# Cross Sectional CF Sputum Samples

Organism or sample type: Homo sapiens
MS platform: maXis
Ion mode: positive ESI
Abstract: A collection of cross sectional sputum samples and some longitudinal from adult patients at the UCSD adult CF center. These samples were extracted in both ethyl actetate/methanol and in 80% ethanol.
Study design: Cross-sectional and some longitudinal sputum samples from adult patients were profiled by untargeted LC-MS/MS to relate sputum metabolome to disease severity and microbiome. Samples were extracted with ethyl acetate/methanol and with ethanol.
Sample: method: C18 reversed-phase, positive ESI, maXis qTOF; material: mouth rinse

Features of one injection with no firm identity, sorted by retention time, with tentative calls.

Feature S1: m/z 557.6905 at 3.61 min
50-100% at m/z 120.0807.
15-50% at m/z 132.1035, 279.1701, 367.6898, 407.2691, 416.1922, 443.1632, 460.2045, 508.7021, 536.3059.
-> Small ions: 120.0807 C8H10N+. Often a marker: 120.0807 (phenylalanine immonium); isomers are possible.

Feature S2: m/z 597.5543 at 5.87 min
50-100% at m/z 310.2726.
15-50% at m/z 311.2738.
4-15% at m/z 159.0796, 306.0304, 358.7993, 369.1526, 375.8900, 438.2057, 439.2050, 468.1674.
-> Formula candidates: C36H73N2O4+ 0.32.

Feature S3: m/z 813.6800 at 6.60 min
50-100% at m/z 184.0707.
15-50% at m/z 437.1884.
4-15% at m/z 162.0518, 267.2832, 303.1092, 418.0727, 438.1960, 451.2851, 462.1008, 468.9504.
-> Tentative composition C47H94N2O6P+. This scan alone may not settle the call.

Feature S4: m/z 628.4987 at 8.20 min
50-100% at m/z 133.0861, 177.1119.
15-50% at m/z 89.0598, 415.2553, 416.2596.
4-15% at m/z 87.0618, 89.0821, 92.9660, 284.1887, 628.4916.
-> Likely formula C32H66O10 ([M+NH4]+, ion C32H70NO10+). Likely class: Organooxygen compounds.
Structure candidates for C32H66O10 [M+NH4]+, most likely first: CCCCCCCCCCCCCCOCCOCCOCCOCCOCCOCCOCCOCCOCCO, p=0.45; other, p=0.55
Annotated peaks: m/z 89.0598 C4H9O2+; m/z 133.0861 C6H13O3+; m/z 177.1119 C8H17O4+; m/z 415.2553 C18H39O10+

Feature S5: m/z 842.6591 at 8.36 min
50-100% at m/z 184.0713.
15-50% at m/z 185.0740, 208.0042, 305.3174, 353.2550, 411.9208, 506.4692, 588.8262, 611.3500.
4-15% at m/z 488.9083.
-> Tentative composition C48H93NO8P+.

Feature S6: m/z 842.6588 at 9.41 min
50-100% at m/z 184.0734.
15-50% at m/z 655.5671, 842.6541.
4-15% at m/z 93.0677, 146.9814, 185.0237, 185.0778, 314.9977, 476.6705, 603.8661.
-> A weak lead: PC 40:2, C48H92NO8P, [M+H]+. This scan alone may not settle the call.
Annotated peaks: m/z 184.0734 C5H15NO4P+; m/z 842.6541 C48H93NO8P+ precursor

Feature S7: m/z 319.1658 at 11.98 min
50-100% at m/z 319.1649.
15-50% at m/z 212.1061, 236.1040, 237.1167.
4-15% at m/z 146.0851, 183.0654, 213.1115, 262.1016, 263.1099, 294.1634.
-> Tentative composition C18H19N6+. This scan alone may not settle the call.
